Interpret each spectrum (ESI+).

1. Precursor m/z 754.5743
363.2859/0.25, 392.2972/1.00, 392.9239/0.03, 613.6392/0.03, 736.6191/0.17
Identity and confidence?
The ion is C43H81NO7P+. This scan alone may not settle the call. tR 22.6 min.

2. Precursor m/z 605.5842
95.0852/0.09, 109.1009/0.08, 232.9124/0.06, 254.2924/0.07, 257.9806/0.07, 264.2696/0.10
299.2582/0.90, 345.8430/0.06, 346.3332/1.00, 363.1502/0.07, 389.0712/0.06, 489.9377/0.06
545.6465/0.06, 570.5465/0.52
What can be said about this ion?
Likely inorganic or metal-containing ion. This scan alone may not settle the call. Estimated probability 0.78. tR 22.7 min.

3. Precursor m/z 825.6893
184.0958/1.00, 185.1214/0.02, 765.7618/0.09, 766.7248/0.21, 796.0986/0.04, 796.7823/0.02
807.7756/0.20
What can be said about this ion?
Best ion formula, uncertain: C48H94N2O6P+. This scan alone may not settle the call. tR 22.8 min.

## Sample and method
Instrument: LTQ Velos ETD
Study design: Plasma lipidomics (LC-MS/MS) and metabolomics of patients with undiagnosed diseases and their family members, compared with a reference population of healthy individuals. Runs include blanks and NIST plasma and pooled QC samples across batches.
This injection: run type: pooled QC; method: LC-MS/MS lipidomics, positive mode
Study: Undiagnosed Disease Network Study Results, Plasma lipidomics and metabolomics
